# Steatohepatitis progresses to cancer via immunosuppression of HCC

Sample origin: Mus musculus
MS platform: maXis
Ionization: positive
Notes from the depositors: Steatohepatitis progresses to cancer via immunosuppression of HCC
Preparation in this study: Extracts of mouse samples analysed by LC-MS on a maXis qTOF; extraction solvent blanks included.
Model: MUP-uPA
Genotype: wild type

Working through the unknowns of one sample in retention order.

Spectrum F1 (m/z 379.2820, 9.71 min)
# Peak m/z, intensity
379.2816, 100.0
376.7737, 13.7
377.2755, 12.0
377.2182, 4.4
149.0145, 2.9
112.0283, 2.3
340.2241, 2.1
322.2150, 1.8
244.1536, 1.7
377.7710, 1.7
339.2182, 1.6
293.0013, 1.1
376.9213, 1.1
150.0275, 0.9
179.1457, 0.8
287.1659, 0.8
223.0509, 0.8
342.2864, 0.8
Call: Tentative composition C21H40NaO4+. This ion alone may not settle the call.

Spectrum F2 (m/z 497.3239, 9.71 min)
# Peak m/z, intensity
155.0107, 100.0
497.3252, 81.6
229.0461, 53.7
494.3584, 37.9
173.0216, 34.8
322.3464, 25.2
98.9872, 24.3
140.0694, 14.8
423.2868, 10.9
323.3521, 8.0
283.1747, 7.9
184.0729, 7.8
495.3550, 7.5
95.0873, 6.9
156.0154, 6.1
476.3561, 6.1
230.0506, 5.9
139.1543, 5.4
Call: Tentatively the lipid LPG O-18:1 (C24H49O8P, [M+H]+).

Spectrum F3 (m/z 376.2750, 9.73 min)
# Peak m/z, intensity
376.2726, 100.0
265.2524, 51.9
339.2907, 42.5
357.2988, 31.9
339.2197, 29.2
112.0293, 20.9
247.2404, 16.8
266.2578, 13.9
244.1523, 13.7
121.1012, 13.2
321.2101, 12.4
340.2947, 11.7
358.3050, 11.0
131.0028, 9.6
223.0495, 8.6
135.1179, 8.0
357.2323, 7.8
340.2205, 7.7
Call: Low-mass fragments fit 135.1179 C10H15+, 121.1012 C9H13+. No confident formula. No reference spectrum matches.

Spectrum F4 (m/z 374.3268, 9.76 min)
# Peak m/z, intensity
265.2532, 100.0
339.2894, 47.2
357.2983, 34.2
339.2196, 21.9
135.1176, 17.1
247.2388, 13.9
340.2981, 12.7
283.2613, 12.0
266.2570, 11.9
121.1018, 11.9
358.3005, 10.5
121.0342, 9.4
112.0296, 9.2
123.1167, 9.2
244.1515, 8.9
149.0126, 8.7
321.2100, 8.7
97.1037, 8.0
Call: Losses from the precursor: H2O + NH3 to 339.2894. C21H44NO4+; most likely C21H40O4 as [M+NH4]+. No structure assigned. This scan alone may not settle the call.

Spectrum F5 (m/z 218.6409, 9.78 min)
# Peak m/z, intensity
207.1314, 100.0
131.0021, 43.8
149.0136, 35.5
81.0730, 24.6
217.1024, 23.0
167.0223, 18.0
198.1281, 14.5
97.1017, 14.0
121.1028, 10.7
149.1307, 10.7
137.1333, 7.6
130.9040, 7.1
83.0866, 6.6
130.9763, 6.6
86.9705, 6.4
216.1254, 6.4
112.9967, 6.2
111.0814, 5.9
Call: No confident formula. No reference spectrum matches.

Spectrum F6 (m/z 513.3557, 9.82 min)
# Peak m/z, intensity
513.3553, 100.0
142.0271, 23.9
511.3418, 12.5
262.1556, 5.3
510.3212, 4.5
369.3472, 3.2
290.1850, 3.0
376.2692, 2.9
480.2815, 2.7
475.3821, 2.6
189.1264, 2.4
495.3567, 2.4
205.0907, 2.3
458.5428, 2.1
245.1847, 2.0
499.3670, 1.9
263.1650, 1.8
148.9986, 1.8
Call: Tentative composition C30H50NaO5+.
Structure candidates for C30H50O5 [M+Na]+, most likely first: Armatinol b, C=C(CCC(C)C1CCC2C3CC(O)C4(O)CC(O)CCC4(COC(C)=O)C3CCC12C)C(C)C (0.10); CCC1CC(=O)C(C)(CC(CC(=O)O)C(=O)O)C2CCC3(C)C(C(C)CCCC(C)C)CCC3C12 (0.03); CC(=O)OC1C2C(CC=C3CC(O)CCC32C)C2CC(O)C(C(C)CCC(C)C(C)C)C2(C)C1O (0.03); other (0.84)

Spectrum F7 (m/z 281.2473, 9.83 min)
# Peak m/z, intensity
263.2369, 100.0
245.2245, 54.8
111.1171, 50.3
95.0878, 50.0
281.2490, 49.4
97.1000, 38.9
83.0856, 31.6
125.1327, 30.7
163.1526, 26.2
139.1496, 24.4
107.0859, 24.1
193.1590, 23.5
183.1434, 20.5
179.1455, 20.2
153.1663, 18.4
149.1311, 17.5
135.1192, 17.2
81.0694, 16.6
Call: Losses from the precursor: H2O to 263.2369. The ion is C18H33O2+.

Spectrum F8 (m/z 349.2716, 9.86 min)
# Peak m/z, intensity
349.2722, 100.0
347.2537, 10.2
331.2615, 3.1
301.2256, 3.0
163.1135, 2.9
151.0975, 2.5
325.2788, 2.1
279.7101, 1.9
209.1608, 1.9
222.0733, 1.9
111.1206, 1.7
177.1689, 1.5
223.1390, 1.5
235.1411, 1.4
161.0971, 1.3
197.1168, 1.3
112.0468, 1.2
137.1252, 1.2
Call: Losses from the precursor: H2O to 331.2615. Tentative composition C20H38NaO3+. This ion alone may not settle the call.

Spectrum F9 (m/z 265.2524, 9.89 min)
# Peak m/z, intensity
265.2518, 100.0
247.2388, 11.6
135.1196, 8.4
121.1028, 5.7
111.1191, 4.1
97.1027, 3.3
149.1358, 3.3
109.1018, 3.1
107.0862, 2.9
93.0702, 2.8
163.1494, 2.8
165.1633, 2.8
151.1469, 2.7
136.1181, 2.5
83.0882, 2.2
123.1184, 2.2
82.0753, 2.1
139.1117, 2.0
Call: The ion is C18H33O+. This scan alone may not settle the call.

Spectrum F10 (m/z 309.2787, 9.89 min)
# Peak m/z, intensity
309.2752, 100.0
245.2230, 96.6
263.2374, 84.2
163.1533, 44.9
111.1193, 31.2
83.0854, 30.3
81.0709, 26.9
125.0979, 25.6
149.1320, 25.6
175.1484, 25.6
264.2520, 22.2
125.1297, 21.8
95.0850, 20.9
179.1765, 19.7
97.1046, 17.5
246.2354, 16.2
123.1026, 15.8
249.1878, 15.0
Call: Losses from the precursor: C2H6O to 263.2374. Low-mass fragments fit 95.0850 C7H11+, 83.0854 C6H11+, 81.0709 C6H9+. No confident formula. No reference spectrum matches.

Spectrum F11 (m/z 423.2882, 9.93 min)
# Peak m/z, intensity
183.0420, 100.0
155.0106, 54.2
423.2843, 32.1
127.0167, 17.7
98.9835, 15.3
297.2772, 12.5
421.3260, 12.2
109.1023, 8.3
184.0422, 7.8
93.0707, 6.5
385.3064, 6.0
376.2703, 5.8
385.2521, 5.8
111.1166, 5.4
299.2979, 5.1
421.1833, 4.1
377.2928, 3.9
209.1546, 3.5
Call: Tentative composition C21H44O6P+. This scan alone may not settle the call.

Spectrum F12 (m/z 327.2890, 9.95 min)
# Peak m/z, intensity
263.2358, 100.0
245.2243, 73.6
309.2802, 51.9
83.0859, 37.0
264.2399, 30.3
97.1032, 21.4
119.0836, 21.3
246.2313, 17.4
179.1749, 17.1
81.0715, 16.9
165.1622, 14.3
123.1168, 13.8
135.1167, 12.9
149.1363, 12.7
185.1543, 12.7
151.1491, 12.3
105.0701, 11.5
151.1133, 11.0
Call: Losses from the precursor: H2O to 309.2802. Tentative composition C20H39O3+. This scan alone may not settle the call.

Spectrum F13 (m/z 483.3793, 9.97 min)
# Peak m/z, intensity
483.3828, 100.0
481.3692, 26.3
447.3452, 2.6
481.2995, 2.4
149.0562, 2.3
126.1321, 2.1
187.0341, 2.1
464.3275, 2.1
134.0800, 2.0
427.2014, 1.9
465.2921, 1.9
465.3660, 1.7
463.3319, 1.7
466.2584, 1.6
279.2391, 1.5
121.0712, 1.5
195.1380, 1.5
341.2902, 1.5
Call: Tentative composition C30H52NaO3+. This scan alone may not settle the call.

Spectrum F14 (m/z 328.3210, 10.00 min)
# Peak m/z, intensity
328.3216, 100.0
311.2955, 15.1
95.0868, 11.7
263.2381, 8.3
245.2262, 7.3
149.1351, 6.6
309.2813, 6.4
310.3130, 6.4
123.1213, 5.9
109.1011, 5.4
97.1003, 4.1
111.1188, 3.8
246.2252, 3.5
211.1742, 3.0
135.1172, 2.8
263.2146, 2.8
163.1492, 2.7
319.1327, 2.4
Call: Losses from the precursor: NH3 to 311.2955. Fragment formulas: 311.2955 C20H39O2+, 310.3130 C20H40NO+, 109.1011 C8H13+, 95.0868 C7H11+. The ion is C20H42NO2+.

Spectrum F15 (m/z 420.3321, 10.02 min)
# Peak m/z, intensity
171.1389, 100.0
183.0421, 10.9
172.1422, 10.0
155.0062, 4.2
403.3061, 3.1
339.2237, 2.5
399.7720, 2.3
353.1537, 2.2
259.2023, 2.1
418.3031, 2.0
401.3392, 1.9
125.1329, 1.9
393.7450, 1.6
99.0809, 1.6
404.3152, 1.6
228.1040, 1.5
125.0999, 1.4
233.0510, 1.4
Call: Likely Triethylene glycol bis(2-ethylhexanoate), CCCCC(CC)C(=O)OCCOCCOCCOC(=O)C(CC)CCCC or a close isomer (C22H42O6, [M+NH4]+). This scan alone may not settle the call.
Structure candidates for C22H42O6 [M+NH4]+, most likely first: Triethylene glycol bis(2-ethylhexanoate), CCCCC(CC)C(=O)OCCOCCOCCOC(=O)C(CC)CCCC (0.27); other (0.73)

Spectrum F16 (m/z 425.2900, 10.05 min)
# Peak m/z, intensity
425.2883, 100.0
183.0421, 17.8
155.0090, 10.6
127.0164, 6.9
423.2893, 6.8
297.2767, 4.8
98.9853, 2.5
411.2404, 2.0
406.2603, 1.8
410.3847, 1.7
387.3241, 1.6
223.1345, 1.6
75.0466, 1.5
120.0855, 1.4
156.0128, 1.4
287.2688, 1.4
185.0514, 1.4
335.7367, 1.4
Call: Tentative composition C22H42NaO6+. This ion alone may not settle the call.

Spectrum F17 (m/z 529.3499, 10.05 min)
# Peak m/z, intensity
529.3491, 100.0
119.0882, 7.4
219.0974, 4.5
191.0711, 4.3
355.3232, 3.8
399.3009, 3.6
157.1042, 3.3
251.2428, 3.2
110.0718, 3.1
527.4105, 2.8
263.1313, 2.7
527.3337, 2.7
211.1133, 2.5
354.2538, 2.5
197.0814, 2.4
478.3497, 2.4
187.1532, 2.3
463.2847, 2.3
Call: Tentative composition C30H50NaO6+.

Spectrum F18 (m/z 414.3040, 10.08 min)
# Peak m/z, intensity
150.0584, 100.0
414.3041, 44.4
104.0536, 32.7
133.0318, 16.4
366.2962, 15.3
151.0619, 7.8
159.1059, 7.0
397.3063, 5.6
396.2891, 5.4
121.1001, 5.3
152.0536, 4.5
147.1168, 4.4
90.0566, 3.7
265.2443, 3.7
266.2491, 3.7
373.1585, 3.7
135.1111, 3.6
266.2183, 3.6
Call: Fragment formulas: 150.0584 C5H12NO2S+, 133.0318 C5H9O2S+, 104.0536 C4H10NS+. Tentatively the lipid FA 18:1 amide of methionine (C23H43NO3S, [M+H]+).

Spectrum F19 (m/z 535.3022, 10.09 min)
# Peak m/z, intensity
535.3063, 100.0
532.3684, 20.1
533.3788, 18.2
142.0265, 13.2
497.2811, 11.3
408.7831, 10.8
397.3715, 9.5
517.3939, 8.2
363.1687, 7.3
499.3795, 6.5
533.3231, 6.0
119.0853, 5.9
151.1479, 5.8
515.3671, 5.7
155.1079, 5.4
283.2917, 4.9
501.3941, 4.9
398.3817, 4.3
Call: Low-mass fragments fit 155.1079 C9H15O2+, 151.1479 C11H19+, 119.0853 C9H11+. No confident formula. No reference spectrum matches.

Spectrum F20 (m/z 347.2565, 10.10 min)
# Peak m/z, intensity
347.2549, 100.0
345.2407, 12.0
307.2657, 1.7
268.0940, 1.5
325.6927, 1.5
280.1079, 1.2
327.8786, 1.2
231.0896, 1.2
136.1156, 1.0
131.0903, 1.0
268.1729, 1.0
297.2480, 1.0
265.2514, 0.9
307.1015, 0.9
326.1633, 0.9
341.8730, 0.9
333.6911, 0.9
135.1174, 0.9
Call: Tentative composition C20H36NaO3+. This scan alone may not settle the call.

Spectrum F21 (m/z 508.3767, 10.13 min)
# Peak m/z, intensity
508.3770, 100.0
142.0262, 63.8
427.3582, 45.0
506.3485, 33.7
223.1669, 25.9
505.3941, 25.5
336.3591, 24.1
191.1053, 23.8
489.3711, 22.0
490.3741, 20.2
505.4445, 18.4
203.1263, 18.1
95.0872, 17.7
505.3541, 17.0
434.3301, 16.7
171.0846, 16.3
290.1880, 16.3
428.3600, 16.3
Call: Tentative composition C26H55NO6P+.

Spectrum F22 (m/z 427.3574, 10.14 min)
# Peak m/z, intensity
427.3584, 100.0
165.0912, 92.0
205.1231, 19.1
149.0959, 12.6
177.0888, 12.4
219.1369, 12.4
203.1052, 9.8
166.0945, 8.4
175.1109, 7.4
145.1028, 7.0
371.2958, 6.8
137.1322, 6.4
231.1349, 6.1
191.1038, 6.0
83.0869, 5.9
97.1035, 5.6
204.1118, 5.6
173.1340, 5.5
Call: C29H47O2+; most likely C29H46O2 as [M+H]+. No structure assigned. This scan alone may not settle the call.
Structure candidates for C29H46O2 [M+H]+, most likely first: CC(C)=CCCC(C)=CCCC(C)CCCC1(C)CCc2c(C)c(O)c(C)c(C)c2O1 (0.26); Cc1c(C)c2c(c(C)c1O)CCC(C)(CCCC(C)CC=CC(C)C=CCC(C)C)O2 (0.16); C=CC(C(C)CCC=C(C)CCCC(C)C)C1(C)CCc2c(C)c(O)c(C)c(C)c2O1 (0.06); other (0.52)

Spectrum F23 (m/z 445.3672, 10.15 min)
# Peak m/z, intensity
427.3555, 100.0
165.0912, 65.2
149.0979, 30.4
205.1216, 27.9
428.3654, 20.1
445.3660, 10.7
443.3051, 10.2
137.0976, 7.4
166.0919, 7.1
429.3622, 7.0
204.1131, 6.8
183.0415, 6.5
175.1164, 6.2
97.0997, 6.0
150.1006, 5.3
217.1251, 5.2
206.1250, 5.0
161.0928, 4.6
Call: The ion is C29H49O3+. This scan alone may not settle the call.

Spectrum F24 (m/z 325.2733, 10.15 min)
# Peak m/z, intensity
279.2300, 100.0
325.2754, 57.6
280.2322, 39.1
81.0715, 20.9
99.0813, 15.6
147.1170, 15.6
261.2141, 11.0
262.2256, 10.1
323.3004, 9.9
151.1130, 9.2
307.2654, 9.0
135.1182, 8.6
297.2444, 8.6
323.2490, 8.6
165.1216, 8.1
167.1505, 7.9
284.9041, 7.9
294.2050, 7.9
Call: Tentative composition C20H37O3+.

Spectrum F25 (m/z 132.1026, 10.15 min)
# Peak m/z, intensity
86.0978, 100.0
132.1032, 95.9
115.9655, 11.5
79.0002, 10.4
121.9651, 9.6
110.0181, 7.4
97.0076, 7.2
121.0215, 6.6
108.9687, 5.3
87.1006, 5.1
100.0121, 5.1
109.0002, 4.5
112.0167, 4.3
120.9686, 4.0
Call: Losses from the precursor: CH2O2 to 86.0978. Tentative composition C6H14NO2+. This scan alone may not settle the call.
